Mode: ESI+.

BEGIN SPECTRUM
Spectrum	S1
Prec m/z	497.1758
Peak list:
84.088 | 3 / 185.108 | 3 / 233.074 | 9 / 259.091 | 3
261.109 | 33 [C13H18NaO4+] / 275.181 | 3 [C21H23+] / 337.104 | 9 / 337.166 | 3 [C18H25O6+ (loss of C7H5NaO3)]
381.081 | 4 / 497.179 | 100 [C25H30NaO9+ precursor]
END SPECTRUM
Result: C25H30NaO9+; most likely C25H30O9 as [M+Na]+. No structure assigned. This scan alone may not settle the call. (p = 0.85). Retention 5.0 min.

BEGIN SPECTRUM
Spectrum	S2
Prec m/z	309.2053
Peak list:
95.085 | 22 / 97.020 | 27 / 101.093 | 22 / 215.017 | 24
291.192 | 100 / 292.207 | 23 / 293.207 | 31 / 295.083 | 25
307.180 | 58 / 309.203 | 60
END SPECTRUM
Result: Composition C18H29O4+; not identified further. This scan alone may not settle the call. Much of the strong signal is not assigned to this ion. Retention 5.1 min.

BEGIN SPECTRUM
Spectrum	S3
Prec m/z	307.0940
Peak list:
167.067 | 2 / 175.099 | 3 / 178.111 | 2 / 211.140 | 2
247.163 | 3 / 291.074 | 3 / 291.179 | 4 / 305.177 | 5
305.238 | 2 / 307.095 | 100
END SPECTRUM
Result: Tentative composition C17H16NaO4+. This ion alone may not settle the call. Retention 5.0 min.

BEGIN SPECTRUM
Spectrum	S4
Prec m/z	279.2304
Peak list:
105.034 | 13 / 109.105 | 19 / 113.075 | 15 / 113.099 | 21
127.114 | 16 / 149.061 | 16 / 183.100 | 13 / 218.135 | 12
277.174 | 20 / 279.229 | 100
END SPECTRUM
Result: Tentative composition C18H31O2+. Retention 4.9 min.

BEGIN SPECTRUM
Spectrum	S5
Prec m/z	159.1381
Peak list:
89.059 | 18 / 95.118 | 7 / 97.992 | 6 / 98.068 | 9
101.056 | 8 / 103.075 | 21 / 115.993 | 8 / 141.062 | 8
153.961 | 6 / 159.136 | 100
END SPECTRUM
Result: C9H19O2+; most likely C9H18O2 as [M+H]+. No structure assigned. Retention 5.1 min.

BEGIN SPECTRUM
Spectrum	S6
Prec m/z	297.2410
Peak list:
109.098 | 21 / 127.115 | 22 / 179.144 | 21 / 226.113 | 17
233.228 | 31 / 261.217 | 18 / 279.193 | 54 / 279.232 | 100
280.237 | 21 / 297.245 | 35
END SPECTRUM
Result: Composition C18H33O3+; not identified further. Retention 4.9 min.

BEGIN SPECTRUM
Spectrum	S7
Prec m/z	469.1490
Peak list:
93.072 | 6 / 143.080 | 8 / 151.098 | 10 [C6H15O4+] / 233.077 | 53 [C11H14NaO4+]
261.109 | 100 / 262.119 | 13 / 271.170 | 7 / 337.106 | 8 [C18H18NaO5+ (loss of C5H8O4)]
467.254 | 26 / 469.148 | 95 [C23H26NaO9+ precursor]
END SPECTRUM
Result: Tentative composition C23H26NaO9+. This ion alone may not settle the call. (p = 0.74). Retention 4.6 min.

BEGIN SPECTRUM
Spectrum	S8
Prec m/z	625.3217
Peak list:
211.094 | 12 [C9H16NaO4+] / 227.128 | 7 / 311.122 | 6 / 335.201 | 7
335.222 | 8 / 337.109 | 14 / 389.191 | 12 [C20H30NaO6+] / 437.214 | 13
623.322 | 8 / 625.315 | 100 [C30H50NaO12+ precursor]
END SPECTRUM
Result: Tentative composition C30H50NaO12+. Retention 5.2 min.

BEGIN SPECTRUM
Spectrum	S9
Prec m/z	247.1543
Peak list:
89.023 | 100 [C3H5O3+ (loss of C9H18O2)] / 107.035 | 20 [C3H7O4+ (loss of C9H16O)] / 117.014 | 12 / 135.031 | 17 [C4H7O5+ (loss of C8H16)]
145.086 | 60 [C7H13O3+ (loss of C5H10O2)] / 146.086 | 5 / 173.081 | 92 [C8H13O4+ (loss of C4H10O)] / 174.084 | 12
191.092 | 35 [C8H15O5+ (loss of C4H8)] / 247.152 | 26 [C12H23O5+ precursor]
END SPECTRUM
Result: Likely dibutyl (s)-malate, CCCCOC(=O)CC(O)C(=O)OCCCC (C12H22O5, [M+H]+). (p = 0.73). Retention 4.8 min.
Ranked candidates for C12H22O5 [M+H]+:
  73% dibutyl (s)-malate, CCCCOC(=O)CC(O)C(=O)OCCCC
  27% not listed

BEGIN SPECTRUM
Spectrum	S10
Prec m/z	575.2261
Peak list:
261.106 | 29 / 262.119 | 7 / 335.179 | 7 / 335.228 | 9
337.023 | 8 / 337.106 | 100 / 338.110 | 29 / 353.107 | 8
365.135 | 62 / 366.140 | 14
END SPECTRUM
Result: C31H36NaO9+; most likely C31H36O9 as [M+Na]+. No structure assigned. (p = 0.76). Retention 4.7 min.

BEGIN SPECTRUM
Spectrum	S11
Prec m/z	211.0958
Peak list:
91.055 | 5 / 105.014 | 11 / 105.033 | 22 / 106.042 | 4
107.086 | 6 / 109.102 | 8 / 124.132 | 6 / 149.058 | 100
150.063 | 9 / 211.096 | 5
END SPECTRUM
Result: Composition C11H15O4+; not identified further. This scan alone may not settle the call. Much of the strong signal is not assigned to this ion. Retention 5.0 min.

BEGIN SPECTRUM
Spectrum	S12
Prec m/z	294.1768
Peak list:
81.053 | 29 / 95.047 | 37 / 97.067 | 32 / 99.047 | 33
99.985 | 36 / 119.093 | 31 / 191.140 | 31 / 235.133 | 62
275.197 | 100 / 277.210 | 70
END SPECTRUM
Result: No confident formula. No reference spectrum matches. Retention 4.9 min.

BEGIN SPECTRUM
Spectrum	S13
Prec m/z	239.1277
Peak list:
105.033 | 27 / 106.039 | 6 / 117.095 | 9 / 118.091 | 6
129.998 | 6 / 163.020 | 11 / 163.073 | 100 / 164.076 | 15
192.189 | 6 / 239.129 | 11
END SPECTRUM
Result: Composition C13H19O4+; not identified further. This scan alone may not settle the call. Much of the strong signal is not assigned to this ion. Retention 5.3 min.

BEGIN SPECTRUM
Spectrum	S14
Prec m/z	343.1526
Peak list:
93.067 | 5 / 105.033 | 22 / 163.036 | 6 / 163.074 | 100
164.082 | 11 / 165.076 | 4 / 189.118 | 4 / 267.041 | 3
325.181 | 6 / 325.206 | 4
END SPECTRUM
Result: Composition C20H23O5+; not identified further. This scan alone may not settle the call. Much of the strong signal is not assigned to this ion. Retention 4.9 min.

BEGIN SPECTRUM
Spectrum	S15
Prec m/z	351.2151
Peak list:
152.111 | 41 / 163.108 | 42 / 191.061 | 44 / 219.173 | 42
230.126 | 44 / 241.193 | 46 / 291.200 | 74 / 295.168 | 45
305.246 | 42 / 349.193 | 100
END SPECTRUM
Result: Tentative composition C20H31O5+. This scan alone may not settle the call. Retention 4.9 min.

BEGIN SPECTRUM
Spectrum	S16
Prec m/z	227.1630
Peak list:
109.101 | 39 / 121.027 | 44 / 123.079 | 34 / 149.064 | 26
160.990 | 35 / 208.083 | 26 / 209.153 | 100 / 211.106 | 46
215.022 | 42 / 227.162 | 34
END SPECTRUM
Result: Tentative composition C13H23O3+. Much of the strong signal is not assigned to this ion. Retention 4.6 min.

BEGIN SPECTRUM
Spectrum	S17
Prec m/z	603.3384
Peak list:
171.094 | 17 / 227.126 | 86 [C12H19O4+] / 261.111 | 19 [C15H17O4+] / 365.135 | 80
366.142 | 27 / 397.226 | 61 [C21H33O7+] / 415.234 | 100 [C21H35O8+ (loss of C9H16O4)] / 416.243 | 28
567.322 | 30 [C30H47O10+ (loss of 2 H2O)] / 585.334 | 41
END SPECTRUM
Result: Tentative composition C30H51O12+. Retention 5.2 min.

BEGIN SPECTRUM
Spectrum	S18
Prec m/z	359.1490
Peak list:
105.033 | 19 [C7H5O+] / 121.031 | 26 / 135.124 | 6 / 149.058 | 6 [C9H9O2+]
163.074 | 76 [C10H11O2+ (loss of C10H12O4)] / 164.082 | 17 / 179.070 | 100 [C10H11O3+ (loss of C10H12O3)] / 180.065 | 8
289.155 | 6 / 317.207 | 6
END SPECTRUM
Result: C20H23O6+; most likely C20H22O6 as [M+H]+. No structure assigned. This scan alone may not settle the call. (p = 0.76). Retention 5.2 min.

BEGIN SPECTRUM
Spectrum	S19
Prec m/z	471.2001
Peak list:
121.071 | 7 / 231.114 | 6 / 233.071 | 45 / 234.095 | 6
261.066 | 7 / 261.114 | 100 [C15H17O4+] / 262.095 | 9 / 262.118 | 13
468.259 | 11 / 469.227 | 11
END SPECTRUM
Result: C24H32NaO8+; most likely C24H32O8 as [M+Na]+. No structure assigned. This scan alone may not settle the call. (p = 0.75). Retention 5.0 min.

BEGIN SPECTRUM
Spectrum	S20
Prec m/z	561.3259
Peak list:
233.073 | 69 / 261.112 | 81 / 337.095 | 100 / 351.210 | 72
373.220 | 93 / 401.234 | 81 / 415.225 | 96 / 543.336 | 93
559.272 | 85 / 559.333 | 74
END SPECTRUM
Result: Tentative composition C28H49O11+. This scan alone may not settle the call. Much of the strong signal is not assigned to this ion. Retention 5.0 min.

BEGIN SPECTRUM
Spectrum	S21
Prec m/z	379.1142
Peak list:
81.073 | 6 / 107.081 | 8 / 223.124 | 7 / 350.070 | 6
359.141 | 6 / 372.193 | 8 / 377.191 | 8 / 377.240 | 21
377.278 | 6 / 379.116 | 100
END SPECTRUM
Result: Tentative composition C20H20NaO6+. This ion alone may not settle the call. Retention 5.1 min.

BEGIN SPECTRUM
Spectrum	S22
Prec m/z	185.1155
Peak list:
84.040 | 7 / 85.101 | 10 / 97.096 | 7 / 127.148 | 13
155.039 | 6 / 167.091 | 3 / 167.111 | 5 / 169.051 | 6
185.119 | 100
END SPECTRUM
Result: Tentative composition C10H17O3+. This scan alone may not settle the call. Retention 5.2 min.

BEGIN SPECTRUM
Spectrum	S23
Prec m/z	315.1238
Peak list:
105.032 | 11 [C7H5O+ benzoyl] / 123.083 | 3 / 149.019 | 5 / 149.061 | 100 [C9H9O2+ (piece *CCOC(=O)c1ccccc1)]
150.061 | 13 / 203.008 | 3 / 203.147 | 3 / 233.087 | 3
255.247 | 3 / 279.250 | 2
END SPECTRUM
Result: Likely Diethylene glycol dibenzoate, O=C(OCCOCCOC(=O)c1ccccc1)c1ccccc1 (C18H18O5, [M+H]+). (p = 0.86). Retention 4.8 min.
Ranked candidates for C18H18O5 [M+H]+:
  86% Diethylene glycol dibenzoate, O=C(OCCOCCOC(=O)c1ccccc1)c1ccccc1
  14% not listed

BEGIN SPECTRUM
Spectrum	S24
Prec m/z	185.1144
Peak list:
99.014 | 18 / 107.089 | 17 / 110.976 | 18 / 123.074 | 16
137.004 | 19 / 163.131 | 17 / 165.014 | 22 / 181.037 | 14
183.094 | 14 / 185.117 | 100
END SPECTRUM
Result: Tentative composition C10H17O3+. This scan alone may not settle the call. Retention 4.8 min.

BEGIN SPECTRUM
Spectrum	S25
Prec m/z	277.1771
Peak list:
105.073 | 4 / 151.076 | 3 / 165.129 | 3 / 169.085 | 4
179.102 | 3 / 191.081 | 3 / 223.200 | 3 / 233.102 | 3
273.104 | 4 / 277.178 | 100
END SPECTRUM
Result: Tentative composition C15H26NaO3+. This scan alone may not settle the call. Retention 4.9 min.

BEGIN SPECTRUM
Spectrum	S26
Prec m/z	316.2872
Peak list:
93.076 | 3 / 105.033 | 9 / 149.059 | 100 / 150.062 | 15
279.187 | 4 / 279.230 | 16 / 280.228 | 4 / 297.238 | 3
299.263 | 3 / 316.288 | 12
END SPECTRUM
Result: Tentative composition C18H38NO3+. This scan alone may not settle the call. Retention 5.2 min.

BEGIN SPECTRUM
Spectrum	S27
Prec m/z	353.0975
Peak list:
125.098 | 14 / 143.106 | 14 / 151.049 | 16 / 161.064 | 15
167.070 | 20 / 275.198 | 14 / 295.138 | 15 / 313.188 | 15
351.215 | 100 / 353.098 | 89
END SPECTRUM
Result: Composition C18H18NaO6+; not identified further. This ion alone may not settle the call. Much of the strong signal is not assigned to this ion. Retention 4.7 min.

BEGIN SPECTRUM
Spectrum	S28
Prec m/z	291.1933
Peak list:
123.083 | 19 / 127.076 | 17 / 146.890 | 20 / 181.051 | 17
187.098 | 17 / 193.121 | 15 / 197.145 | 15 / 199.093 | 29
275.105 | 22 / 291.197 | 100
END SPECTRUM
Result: Composition C18H27O3+; not identified further. This scan alone may not settle the call. Much of the strong signal is not assigned to this ion. Retention 5.1 min.

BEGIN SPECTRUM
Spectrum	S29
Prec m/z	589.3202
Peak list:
171.102 | 42 [C9H15O3+] / 213.111 | 45 [C11H17O4+] / 227.129 | 82 [C12H19O4+] / 261.112 | 31 [C15H17O4+]
383.209 | 53 [C20H31O7+] / 397.221 | 28 [C21H33O7+ (loss of C8H16O5)] / 401.218 | 100 [C20H33O8+ (loss of C9H16O4)] / 415.229 | 53 [C21H35O8+ (loss of C8H14O4)]
553.302 | 53 [C29H45O10+ (loss of 2 H2O)] / 571.309 | 80 [C29H47O11+ (loss of H2O)]
END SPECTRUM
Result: Tentative composition C29H49O12+. Retention 5.1 min.

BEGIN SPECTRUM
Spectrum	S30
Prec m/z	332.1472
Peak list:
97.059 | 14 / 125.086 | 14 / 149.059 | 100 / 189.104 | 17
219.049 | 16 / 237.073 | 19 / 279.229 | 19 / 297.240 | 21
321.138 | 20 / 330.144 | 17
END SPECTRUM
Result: Composition C18H22NO5+; not identified further. This scan alone may not settle the call. Retention 4.8 min.

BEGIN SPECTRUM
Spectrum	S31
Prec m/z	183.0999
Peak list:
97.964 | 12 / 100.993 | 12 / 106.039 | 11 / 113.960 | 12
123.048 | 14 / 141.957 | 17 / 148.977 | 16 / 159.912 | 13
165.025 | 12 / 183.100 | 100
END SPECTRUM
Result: Tentative composition C10H15O3+. This scan alone may not settle the call. Retention 4.8 min.

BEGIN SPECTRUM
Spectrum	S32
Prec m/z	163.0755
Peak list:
91.055 | 6 [C7H7+ (loss of C3H4O2)] / 105.006 | 5 / 105.035 | 44 [C7H5O+ (loss of C3H6O)] / 119.052 | 4
163.077 | 100 [C10H11O2+ precursor]
END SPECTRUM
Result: Tentative composition C10H11O2+. Possibly formed in the source. (p = 0.89). Retention 4.6 min.

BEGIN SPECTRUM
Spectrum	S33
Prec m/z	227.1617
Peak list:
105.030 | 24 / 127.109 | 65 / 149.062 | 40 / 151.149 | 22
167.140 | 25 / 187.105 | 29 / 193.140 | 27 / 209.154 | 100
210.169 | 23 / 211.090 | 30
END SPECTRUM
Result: Neutral losses: C2H4O2 to 167.140. No confident formula. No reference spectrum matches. Retention 5.2 min.

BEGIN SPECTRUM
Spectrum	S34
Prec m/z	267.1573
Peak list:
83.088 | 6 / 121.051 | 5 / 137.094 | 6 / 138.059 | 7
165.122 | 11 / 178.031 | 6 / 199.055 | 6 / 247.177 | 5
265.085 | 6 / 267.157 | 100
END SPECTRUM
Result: Tentative composition C15H23O4+. This scan alone may not settle the call. Retention 5.1 min.

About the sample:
Organism or sample type: Homo sapiens
Instrument: maXis
Sample: clinical group: deceased; material: skin swab; method: reverse phase C18, positive ESI, maXis II; extract: 80% methanol; treatment: decomposition of donor body outdoors
Data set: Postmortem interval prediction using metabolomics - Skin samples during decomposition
